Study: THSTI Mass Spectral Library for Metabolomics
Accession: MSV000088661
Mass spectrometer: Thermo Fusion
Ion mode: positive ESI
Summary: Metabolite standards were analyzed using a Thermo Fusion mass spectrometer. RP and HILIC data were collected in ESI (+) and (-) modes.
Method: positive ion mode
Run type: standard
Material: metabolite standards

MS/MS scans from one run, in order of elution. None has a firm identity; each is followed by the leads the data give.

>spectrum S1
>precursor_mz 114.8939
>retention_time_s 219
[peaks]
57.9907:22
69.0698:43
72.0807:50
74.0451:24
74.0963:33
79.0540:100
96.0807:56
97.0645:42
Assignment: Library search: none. No formula scored well.

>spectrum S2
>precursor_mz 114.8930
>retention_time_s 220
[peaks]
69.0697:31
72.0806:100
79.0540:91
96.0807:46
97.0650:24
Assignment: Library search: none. No formula scored well.

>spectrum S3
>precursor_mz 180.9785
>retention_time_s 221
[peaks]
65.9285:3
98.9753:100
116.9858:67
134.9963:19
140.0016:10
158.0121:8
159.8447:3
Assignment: Likely inorganic or metal-containing ion. Confidence 0.80.

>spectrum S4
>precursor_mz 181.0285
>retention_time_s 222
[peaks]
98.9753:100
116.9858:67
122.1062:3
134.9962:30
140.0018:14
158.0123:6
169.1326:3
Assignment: Reads as calcium adduct ion (CaC6H9N2O2+). Confidence 0.89.

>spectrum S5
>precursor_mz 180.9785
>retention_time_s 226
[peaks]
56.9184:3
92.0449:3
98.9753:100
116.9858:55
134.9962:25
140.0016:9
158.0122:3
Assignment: Likely inorganic or metal-containing ion. Confidence 0.80.

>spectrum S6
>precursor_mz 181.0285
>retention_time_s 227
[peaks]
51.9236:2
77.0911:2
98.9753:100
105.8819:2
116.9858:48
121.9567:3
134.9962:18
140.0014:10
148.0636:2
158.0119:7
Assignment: Reads as calcium adduct ion (CaC6H9N2O2+). Confidence 0.89.

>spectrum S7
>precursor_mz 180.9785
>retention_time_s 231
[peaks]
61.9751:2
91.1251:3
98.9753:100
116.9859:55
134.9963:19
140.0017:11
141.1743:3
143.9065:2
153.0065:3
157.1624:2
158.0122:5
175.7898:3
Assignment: Likely inorganic or metal-containing ion. Confidence 0.80.

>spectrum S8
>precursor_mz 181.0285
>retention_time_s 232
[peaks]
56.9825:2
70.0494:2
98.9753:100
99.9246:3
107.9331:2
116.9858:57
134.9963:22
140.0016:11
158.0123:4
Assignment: Reads as calcium adduct ion (CaC6H9N2O2+). Confidence 0.89.

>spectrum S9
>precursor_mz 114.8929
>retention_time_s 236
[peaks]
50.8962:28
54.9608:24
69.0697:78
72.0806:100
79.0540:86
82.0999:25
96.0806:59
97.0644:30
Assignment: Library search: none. No formula scored well.

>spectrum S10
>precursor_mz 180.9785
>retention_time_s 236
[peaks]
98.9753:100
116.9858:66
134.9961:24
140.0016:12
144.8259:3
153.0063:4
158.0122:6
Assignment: Likely inorganic or metal-containing ion. Confidence 0.80.

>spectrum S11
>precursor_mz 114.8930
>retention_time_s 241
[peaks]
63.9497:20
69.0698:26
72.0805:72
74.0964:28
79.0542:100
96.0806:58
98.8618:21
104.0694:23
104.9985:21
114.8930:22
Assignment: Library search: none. No formula scored well.

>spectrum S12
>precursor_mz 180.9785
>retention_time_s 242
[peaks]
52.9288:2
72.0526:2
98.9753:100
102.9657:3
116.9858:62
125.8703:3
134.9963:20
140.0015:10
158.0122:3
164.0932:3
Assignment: Likely inorganic or metal-containing ion. Confidence 0.80.

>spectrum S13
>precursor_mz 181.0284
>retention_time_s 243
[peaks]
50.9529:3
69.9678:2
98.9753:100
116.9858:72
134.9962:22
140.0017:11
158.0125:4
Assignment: Reads as calcium adduct ion (CaC6H9N2O2+). Confidence 0.89.

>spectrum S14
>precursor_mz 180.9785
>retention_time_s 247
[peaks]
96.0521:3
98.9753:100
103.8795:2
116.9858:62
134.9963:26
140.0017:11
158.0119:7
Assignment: Likely inorganic or metal-containing ion. Confidence 0.80.

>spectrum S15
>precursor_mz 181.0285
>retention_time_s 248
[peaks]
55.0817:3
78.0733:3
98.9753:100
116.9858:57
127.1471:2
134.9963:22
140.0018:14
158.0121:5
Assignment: Reads as calcium adduct ion (CaC6H9N2O2+). Confidence 0.89.

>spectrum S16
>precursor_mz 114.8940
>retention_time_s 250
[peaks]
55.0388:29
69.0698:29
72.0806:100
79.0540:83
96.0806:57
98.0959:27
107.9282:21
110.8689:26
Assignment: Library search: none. No formula scored well.

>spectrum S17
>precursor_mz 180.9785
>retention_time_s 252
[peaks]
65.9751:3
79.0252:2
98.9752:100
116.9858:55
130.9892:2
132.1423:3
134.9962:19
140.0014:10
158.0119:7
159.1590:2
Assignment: Likely inorganic or metal-containing ion. Confidence 0.80.

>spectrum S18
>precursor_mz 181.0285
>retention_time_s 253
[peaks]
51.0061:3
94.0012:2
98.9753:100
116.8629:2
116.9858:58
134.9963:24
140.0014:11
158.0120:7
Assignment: Reads as calcium adduct ion (CaC6H9N2O2+). Confidence 0.89.

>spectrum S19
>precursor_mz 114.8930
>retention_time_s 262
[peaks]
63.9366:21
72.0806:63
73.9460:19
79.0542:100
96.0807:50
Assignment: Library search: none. No formula scored well.

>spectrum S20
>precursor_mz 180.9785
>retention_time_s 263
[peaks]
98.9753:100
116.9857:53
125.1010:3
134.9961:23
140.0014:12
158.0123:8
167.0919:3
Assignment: Likely inorganic or metal-containing ion. Confidence 0.80.

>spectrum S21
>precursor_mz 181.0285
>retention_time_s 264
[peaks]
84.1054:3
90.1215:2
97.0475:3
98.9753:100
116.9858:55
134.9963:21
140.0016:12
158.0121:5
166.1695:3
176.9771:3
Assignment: Reads as calcium adduct ion (CaC6H9N2O2+). Confidence 0.89.

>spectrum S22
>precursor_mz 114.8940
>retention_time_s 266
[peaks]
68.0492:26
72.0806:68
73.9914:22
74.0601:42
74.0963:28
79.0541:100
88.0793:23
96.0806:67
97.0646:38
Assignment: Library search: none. No formula scored well.

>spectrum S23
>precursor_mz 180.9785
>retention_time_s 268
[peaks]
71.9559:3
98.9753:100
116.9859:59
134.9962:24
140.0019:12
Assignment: Likely inorganic or metal-containing ion. Confidence 0.80.

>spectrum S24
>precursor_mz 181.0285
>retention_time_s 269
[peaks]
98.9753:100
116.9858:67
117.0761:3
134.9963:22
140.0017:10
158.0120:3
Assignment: Reads as calcium adduct ion (CaC6H9N2O2+). Confidence 0.89.

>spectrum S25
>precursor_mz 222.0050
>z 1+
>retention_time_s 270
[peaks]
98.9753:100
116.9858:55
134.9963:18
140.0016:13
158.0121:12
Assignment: Reads as calcium adduct ion (CaC6H9NO4Na+). Confidence 0.94.
